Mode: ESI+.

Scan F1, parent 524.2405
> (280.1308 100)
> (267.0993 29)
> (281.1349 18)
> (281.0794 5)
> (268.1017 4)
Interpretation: Candidate ion formulas, none certain: C25H38N3O7S+ (score 0.26, explains 100%). Retention time: 374 s.

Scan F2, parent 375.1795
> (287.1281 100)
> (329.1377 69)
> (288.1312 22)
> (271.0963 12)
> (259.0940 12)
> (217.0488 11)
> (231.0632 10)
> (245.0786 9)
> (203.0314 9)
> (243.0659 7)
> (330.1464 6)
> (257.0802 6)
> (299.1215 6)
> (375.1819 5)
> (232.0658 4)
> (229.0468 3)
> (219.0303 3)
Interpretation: Tentative composition C21H27O6+. Retention time: 385 s.

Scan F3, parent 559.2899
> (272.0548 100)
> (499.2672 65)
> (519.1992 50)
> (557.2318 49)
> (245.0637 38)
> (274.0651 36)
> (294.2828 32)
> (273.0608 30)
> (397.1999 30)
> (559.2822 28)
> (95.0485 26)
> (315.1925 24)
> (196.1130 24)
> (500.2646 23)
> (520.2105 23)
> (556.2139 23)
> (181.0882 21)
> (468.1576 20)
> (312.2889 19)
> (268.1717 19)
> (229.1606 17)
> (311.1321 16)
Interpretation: Mass differences fit C2H4O2 to 499.2672. Fragments with one fitting formula: 95.0485 C6H7O+. Retention time: 386 s.

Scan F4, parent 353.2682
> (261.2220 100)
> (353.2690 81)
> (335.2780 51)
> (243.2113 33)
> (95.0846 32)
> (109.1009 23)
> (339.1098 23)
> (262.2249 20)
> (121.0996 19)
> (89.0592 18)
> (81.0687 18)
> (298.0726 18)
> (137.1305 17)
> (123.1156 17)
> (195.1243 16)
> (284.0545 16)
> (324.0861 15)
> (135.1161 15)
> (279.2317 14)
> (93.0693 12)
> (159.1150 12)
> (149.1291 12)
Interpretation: Composition C21H37O4+; not identified further. A better scan would help confirm this. Retention time: 408 s.

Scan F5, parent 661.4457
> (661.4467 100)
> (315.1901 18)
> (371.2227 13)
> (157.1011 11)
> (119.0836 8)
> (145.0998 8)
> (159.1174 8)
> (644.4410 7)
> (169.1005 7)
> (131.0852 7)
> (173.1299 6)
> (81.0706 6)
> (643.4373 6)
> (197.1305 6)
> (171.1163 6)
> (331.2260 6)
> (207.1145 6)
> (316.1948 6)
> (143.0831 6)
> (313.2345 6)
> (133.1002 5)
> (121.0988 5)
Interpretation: Tentative composition C42H61O6+. Retention time: 416 s.

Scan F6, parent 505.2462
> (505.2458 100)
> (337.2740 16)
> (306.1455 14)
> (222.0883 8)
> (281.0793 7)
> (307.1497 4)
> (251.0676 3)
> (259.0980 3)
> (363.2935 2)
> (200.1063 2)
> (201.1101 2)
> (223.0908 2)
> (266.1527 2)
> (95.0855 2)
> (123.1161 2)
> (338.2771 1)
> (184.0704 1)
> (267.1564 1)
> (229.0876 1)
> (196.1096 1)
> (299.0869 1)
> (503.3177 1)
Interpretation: Fragments with one fitting formula: 123.1161 C9H15+, 95.0855 C7H11+. Candidate ion formulas, none certain: C25H37N4O5S+ (score 0.09, explains 89%). Retention time: 421 s.

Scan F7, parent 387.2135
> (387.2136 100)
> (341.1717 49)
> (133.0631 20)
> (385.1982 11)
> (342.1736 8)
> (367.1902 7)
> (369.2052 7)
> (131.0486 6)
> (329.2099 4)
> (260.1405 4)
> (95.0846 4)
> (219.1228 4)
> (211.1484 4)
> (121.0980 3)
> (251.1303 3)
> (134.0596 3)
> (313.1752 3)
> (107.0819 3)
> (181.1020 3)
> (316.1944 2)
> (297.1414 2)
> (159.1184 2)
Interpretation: Tentative composition C21H32NaO5+. (p = 0.66). Retention time: 429 s.
Peaks: 95.0846 C7H11+; 131.0486 C9H7O+; 313.1752 C18H26NaO3+ (loss of C3H6O2); 329.2099 C21H29O3+ (loss of H3NaO2); 341.1717 C19H26NaO4+ (loss of C2H6O); 387.2136 C21H32NaO5+ (precursor)

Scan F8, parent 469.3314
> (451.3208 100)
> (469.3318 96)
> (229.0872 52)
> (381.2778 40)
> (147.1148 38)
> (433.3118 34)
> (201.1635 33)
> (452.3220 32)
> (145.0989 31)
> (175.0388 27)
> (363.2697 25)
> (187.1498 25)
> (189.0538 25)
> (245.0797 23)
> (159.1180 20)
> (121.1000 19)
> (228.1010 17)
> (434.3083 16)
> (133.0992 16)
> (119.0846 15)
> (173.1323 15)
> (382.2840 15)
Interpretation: Composition C30H45O4+; not identified further. A better scan would help confirm this. (p = 0.91). Retention time: 435 s.
Structure candidates for C30H44O4 [M+H]+, most likely first: 0.12 ganoderic acid TR 1, CC(=CCCC(C)C1CC(O)C2(C)C3=CCC4C(C)(C)C(=O)CCC4(C)C3=CCC12C)C(=O)O; 0.88 something else
Peaks: 119.0846 C9H11+; 121.1000 C9H13+; 173.1323 C13H17+; 175.0388 C10H7O3+; 189.0538 C11H9O3+; 201.1635 C15H21+; 245.0797 C14H13O4+; 381.2778 C26H37O2+ (loss of C4H8O2); 451.3208 C30H43O3+ (loss of H2O); 469.3318 C30H45O4+ (precursor)

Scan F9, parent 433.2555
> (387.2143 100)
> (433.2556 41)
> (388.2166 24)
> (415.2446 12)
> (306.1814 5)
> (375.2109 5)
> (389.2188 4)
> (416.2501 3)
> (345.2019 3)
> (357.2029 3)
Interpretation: C23H38NaO6+; most likely C23H38O6 as [M+Na]+. No structure assigned. Retention time: 447 s.

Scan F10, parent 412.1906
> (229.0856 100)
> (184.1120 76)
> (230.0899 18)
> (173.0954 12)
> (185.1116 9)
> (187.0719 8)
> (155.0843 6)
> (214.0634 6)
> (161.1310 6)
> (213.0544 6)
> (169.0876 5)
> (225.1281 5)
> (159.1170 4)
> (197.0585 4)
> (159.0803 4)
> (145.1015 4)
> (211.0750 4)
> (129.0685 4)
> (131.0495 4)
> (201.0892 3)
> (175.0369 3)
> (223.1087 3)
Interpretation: Fragments with one fitting formula: 161.1310 C12H17+, 155.0843 C12H11+. Retention time: 449 s.

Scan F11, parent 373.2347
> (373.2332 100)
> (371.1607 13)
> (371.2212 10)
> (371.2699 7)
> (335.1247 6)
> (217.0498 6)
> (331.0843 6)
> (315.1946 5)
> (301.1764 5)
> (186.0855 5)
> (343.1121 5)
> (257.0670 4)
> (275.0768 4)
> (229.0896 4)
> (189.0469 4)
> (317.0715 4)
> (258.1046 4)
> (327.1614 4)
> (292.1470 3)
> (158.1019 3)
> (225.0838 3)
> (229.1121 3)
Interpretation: Not annotated. Retention time: 450 s.

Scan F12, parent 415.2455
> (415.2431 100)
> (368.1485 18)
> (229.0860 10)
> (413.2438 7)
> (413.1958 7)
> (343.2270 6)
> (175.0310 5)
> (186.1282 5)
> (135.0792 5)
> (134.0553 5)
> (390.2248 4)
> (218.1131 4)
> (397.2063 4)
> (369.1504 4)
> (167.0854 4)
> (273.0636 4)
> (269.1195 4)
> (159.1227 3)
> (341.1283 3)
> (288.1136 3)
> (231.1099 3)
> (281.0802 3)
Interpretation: Fragments with one fitting formula: 167.0854 C13H11+, 159.1227 C6H15N4O+. Retention time: 453 s.

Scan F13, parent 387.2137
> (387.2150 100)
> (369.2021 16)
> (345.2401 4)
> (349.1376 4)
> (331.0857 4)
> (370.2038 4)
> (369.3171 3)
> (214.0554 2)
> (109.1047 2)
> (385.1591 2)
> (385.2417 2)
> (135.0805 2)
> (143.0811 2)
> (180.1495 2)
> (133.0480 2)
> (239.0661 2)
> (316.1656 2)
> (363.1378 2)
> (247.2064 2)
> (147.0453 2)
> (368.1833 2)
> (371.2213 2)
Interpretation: Mass differences fit H2O to 369.2021. Fragments with one fitting formula: 143.0811 C6H11N2O2+, 135.0805 C9H11O+. Retention time: 454 s.

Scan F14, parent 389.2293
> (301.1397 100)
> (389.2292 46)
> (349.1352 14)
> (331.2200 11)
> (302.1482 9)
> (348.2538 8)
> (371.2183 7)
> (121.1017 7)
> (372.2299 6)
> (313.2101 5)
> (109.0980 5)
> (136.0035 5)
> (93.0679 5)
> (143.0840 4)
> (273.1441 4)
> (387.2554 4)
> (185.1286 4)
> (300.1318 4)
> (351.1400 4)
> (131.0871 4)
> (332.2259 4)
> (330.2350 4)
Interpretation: Tentative composition C21H34NaO5+. (p = 0.68). Retention time: 459 s.
Structure candidates for C21H34O5 [M+Na]+, most likely first: 0.11 CC12CCC(O)CC1CCC1C2C(O)CC2(C)C1CCC2(O)C(=O)CO; 0.89 something else
Peaks: 143.0840 C11H11+; 273.1441 C15H22NaO3+; 301.1397 C16H22NaO4+ (loss of C5H12O); 371.2183 C21H32NaO4+ (loss of H2O); 389.2292 C21H34NaO5+ (precursor)

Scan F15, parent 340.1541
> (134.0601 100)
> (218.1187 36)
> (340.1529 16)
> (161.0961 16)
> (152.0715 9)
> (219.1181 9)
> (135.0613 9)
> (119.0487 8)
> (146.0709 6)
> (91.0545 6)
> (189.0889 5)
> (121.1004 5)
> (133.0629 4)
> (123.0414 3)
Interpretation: Tentative composition C20H22NO4+. (p = 0.51). Retention time: 464 s.
Peaks: 91.0545 C7H7+; 119.0487 C8H7O+; 121.1004 C9H13+; 134.0601 C8H8NO+; 161.0961 C11H13O+; 340.1529 C20H22NO4+ (precursor)

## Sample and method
Species: Citrus sinensis
Mass spectrometer: maXis 4G
Preparation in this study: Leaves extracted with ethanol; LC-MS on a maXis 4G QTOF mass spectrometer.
Sample metadata: method: maXis 4G LC-MS; extract: ethanol; material: leaf
Study: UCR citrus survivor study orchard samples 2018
